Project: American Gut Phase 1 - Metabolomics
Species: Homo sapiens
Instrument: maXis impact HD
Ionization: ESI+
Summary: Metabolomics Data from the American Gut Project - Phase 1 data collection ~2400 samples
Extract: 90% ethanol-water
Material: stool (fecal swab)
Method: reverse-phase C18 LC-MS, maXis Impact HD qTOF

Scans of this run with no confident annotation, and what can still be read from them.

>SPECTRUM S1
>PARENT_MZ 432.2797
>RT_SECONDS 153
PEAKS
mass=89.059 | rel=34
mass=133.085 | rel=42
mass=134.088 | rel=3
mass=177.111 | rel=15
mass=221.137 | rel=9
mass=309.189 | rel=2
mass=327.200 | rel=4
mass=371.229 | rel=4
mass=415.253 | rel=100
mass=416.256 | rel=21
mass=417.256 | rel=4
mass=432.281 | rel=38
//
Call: Likely Nonaethylene glycol, OCCOCCOCCOCCOCCOCCOCCOCCOCCO (C18H38O10, [M+NH4]+).
Annotated peaks: 432.281 C18H42NO10+ (precursor); 415.253 C18H39O10+ (loss of NH3); 327.200 C14H31O8+ (loss of C4H11NO2); 221.137 C10H21O5+; 177.111 C8H17O4+; 133.085 C6H13O3+; 89.059 C4H9O2+
Possible structures for C18H38O10 [M+NH4]+ (probability): 87% Nonaethylene glycol, OCCOCCOCCOCCOCCOCCOCCOCCOCCO; 13% something else

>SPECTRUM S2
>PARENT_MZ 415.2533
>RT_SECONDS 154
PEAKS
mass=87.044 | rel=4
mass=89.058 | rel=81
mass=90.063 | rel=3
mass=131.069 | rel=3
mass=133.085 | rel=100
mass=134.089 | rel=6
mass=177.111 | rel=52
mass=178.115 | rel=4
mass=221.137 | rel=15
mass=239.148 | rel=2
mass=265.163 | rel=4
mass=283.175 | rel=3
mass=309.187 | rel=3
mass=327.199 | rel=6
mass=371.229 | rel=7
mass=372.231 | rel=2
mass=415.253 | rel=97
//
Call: Composition C18H39O10+; not identified further. This scan alone may not settle the call.

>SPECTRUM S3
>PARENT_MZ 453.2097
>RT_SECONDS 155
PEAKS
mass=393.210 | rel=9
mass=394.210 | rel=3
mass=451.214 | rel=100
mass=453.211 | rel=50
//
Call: Composition C18H38KO10+; not identified further. Another ion of the same compound would help confirm this. Much of the strong signal is not assigned to this ion.

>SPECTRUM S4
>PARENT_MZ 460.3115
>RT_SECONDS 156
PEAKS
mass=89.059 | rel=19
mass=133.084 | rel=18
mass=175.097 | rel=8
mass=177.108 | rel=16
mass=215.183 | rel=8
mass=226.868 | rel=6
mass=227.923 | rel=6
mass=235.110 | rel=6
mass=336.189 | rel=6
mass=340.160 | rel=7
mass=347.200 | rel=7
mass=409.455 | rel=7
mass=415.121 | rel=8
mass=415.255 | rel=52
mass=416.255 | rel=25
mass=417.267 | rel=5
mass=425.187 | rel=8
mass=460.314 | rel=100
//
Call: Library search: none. No confident formula. By mass alone: 89.059 C4H9O2+. Possible markers: 89.059 (polyethylene glycol unit).

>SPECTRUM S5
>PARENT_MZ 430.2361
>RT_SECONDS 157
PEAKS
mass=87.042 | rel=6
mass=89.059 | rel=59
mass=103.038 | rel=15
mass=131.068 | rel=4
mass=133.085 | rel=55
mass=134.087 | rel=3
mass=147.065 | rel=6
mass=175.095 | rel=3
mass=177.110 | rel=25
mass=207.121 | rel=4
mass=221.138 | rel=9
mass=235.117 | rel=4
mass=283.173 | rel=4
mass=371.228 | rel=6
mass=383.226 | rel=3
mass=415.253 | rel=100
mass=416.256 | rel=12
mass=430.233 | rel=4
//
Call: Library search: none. No confident formula. By mass alone: 103.038 C4H7O3+, 89.059 C4H9O2+. Possible markers: 89.059 (polyethylene glycol unit).

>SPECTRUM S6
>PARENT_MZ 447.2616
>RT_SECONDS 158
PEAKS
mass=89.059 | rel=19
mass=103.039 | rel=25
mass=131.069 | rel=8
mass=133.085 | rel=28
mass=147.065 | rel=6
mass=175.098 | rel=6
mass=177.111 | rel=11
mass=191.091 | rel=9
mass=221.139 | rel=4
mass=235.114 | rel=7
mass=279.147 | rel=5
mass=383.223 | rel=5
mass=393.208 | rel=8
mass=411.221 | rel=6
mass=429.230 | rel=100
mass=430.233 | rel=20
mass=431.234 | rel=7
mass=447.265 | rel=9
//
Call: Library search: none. Candidate ion formulas, none certain: C20H39N4O5S+ 0.14. By mass alone: 103.039 C4H7O3+, 89.059 C4H9O2+. Possible markers: 89.059 (polyethylene glycol unit).

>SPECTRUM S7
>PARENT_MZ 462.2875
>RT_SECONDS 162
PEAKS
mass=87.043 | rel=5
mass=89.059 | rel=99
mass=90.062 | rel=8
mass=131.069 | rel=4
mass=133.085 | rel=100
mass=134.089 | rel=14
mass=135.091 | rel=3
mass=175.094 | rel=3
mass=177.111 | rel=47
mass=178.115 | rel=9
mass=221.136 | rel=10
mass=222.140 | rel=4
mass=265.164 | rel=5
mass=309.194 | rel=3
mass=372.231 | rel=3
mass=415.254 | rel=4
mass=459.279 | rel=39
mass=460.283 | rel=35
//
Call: Ion C19H44NO11+, likely [M+NH4]+ of C19H40O11; structure open. This scan alone may not settle the call.
Annotated peaks: 177.111 C8H17O4+; 133.085 C6H13O3+; 131.069 C6H11O3+; 89.059 C4H9O2+; 87.043 C4H7O2+
Possible structures for C19H40O11 [M+NH4]+ (probability): 18% OCCOCCOCCOCCOCCOCCOCCOCCOCCOCO; 82% something else

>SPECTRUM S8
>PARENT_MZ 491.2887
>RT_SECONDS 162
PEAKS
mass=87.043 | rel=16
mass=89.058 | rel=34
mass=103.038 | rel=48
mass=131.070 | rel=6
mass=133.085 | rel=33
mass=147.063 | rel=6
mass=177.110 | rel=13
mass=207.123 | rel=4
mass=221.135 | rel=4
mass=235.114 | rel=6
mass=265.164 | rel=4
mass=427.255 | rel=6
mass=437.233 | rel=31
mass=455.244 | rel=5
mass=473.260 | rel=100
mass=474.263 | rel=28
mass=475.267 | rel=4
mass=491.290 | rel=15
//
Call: Ion formula probably C28H44O5P+. This spectrum alone may not be enough to confirm it.

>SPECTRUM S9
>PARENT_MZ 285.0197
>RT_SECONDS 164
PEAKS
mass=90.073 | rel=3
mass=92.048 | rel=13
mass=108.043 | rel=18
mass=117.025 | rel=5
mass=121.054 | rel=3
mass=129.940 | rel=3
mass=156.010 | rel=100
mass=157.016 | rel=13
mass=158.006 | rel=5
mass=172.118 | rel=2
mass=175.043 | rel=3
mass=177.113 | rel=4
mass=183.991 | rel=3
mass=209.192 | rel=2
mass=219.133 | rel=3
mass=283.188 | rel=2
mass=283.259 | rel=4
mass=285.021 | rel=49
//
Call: Likely Sulfachloropyridazine, Nc1ccc(S(=O)(=O)Nc2ccc(Cl)nn2)cc1 (C10H9ClN4O2S, [M+H]+). Class: Benzene and substituted derivatives.
Annotated peaks: 285.021 C10H10ClN4O2S+ (precursor); 108.043 C4H4N4+•
Possible structures for C10H9ClN4O2S [M+H]+ (probability): 74% Sulfachloropyridazine, Nc1ccc(S(=O)(=O)Nc2ccc(Cl)nn2)cc1; 9% Sulfaclozine, Nc1ccc(S(=O)(=O)Nc2cncc(Cl)n2)cc1; 17% something else

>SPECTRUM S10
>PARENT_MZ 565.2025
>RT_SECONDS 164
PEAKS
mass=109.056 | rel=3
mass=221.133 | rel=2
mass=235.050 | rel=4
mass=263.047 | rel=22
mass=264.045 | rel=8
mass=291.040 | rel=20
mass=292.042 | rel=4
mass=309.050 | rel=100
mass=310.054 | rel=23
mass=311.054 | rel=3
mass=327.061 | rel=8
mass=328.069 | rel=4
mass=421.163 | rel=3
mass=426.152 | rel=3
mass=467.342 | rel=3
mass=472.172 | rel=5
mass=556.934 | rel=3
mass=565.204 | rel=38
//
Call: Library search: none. Candidate ion formulas, none certain: C26H33N2O12+ 0.09.

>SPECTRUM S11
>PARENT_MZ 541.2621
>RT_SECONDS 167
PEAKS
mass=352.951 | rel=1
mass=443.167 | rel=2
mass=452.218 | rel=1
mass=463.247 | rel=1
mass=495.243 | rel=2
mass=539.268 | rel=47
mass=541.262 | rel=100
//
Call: Ion formula probably C22H46KO12+. Another ion of the same compound would help confirm this.

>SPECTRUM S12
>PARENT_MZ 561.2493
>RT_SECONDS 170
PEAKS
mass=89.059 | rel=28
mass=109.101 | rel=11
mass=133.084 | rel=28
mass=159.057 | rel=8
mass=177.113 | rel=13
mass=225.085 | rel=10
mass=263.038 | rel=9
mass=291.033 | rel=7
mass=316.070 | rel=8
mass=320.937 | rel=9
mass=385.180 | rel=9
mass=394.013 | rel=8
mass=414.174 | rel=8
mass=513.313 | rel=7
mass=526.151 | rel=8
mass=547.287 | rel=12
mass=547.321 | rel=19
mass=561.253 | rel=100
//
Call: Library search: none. No confident formula. By mass alone: 109.101 C8H13+, 89.059 C4H9O2+. Possible markers: 89.059 (polyethylene glycol unit).

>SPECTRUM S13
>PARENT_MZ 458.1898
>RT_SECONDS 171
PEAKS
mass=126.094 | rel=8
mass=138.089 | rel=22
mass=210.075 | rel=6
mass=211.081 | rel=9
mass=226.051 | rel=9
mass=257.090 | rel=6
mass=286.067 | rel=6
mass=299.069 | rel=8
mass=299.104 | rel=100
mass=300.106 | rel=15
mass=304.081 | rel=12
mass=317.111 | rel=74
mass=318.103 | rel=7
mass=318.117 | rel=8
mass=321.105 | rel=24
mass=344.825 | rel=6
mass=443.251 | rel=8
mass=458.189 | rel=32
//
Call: Ion formula probably C23H28N3O7+. This scan alone may not settle the call.
Annotated peaks: 458.189 C23H28N3O7+ (precursor); 317.111 C16H17N2O5+ (loss of C7H11NO2); 304.081 C15H14NO6+ (loss of C8H14N2O); 299.104 C21H15O2+ (loss of C2H13N3O5); 299.069 C20H11O3+ (loss of C3H17N3O4); 286.067 C10H12N3O7+ (loss of C13H16); 211.081 C7H15O7+; 210.075 C10H12NO4+

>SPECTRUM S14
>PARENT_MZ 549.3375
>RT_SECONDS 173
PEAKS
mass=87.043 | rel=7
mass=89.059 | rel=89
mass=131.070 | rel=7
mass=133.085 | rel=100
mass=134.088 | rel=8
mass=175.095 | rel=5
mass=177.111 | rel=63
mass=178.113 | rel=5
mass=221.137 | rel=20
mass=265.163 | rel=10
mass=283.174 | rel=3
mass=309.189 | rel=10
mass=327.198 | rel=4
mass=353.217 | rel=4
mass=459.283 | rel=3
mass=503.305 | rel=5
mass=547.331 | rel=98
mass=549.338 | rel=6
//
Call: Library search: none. No confident formula. By mass alone: 89.059 C4H9O2+, 87.043 C4H7O2+. Possible markers: 89.059 (polyethylene glycol unit).

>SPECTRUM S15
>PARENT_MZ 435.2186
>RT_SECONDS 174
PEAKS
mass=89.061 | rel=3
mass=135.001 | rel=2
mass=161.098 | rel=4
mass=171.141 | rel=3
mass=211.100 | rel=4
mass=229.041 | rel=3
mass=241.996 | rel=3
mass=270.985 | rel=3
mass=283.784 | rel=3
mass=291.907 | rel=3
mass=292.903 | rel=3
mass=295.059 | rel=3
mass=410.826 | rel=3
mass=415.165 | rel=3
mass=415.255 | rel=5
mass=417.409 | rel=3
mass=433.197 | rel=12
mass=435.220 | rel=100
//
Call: Ion formula probably C18H36NaO10+. Another ion of the same compound would help confirm this.

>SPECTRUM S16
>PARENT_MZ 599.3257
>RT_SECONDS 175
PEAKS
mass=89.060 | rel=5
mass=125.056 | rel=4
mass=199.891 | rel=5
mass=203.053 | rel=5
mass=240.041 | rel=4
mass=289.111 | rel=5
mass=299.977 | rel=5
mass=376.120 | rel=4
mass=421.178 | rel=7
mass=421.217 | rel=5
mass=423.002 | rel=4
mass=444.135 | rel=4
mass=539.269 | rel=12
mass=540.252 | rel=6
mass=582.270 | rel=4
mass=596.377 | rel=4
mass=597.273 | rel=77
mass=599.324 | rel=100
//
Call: Composition C25H52NaO14+; not identified further. Another ion of the same compound would help confirm this.

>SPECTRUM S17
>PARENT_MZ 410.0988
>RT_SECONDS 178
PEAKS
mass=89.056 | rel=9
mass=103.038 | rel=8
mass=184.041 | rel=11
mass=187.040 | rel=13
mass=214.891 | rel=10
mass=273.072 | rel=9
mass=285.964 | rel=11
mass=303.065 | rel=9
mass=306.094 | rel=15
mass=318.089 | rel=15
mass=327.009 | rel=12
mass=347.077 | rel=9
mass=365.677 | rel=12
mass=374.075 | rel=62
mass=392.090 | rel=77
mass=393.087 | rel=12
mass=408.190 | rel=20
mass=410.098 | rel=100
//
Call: Composition C20H16N3O7+; not identified further. This scan alone may not settle the call.

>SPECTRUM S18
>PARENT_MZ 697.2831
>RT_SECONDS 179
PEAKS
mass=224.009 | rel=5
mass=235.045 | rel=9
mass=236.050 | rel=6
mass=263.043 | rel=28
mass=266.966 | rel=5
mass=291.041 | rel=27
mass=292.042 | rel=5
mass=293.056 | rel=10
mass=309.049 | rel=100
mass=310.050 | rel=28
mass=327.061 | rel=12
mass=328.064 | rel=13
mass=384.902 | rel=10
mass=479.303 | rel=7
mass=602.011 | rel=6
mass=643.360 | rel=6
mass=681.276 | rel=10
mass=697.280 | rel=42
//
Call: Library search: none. Candidate ion formulas, none certain: C33H49N2O10S2+ 0.09.

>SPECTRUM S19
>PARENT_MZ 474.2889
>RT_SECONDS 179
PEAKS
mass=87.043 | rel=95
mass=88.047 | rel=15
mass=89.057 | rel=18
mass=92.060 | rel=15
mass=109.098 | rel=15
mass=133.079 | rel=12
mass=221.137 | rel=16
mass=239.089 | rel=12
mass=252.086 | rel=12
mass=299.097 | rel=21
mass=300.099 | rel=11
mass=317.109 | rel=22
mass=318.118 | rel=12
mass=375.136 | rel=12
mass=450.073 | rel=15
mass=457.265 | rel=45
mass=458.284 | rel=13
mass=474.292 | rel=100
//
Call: Ion formula probably C20H44NO11+. This scan alone may not settle the call.

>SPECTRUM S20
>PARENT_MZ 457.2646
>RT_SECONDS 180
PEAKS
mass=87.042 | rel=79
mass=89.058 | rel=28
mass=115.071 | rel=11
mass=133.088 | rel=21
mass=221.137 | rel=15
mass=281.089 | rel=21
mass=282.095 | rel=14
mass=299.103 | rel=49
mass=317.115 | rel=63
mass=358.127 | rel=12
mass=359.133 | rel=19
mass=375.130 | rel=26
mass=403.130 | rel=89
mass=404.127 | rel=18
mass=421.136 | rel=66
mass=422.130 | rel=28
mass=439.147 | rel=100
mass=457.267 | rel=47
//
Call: Ion formula probably C20H41O11+. This scan alone may not settle the call. Much of the strong signal is not assigned to this ion.

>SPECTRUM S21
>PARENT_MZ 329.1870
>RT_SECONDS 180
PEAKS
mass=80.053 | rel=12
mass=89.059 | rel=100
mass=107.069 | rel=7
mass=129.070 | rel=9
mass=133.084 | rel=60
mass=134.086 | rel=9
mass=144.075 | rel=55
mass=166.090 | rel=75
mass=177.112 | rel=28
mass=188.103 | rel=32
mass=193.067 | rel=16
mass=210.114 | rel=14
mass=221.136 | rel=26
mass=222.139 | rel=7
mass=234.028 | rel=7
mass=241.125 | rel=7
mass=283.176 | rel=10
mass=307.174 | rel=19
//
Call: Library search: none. No confident formula. By mass alone: 129.070 C10H9+, 107.069 C4H11O3+, 89.059 C4H9O2+. Possible markers: 89.059 (polyethylene glycol unit).

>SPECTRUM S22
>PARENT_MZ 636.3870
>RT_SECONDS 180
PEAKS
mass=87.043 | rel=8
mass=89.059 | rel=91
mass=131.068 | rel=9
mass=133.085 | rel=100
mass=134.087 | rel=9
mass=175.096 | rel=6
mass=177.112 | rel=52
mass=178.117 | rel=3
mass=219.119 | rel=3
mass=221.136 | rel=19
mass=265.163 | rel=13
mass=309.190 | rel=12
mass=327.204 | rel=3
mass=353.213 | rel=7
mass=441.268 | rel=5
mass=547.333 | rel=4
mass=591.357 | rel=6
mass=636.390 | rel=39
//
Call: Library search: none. No confident formula. By mass alone: 89.059 C4H9O2+, 87.043 C4H7O2+. Possible markers: 89.059 (polyethylene glycol unit).

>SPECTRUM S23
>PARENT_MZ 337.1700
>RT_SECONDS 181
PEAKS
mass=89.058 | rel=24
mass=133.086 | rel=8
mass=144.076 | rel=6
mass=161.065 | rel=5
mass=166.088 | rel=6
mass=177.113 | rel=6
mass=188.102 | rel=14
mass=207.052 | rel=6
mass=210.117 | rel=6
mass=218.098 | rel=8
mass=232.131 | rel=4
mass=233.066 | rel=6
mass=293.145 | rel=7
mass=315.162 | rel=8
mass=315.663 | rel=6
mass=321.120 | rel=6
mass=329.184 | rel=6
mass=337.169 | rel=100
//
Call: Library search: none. No confident formula. By mass alone: 144.076 C5H10N3O2+.

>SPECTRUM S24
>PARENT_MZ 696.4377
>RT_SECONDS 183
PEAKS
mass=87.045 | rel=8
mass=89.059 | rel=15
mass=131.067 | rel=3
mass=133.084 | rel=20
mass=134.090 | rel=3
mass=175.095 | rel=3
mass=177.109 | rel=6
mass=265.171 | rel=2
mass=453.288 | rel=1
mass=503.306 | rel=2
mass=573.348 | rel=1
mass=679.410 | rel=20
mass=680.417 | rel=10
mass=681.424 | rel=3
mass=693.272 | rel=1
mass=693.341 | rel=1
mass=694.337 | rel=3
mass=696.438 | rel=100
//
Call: Ion formula probably C30H66NO16+. This scan alone may not settle the call.

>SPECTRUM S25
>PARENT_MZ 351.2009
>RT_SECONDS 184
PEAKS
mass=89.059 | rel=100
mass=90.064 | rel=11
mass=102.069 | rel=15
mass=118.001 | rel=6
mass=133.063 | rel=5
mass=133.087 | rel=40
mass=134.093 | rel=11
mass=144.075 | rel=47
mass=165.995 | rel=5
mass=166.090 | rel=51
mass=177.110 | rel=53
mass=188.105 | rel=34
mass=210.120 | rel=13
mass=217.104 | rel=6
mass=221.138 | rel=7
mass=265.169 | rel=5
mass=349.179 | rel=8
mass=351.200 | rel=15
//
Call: Ion formula probably C16H31O8+. Another ion of the same compound would help confirm this.
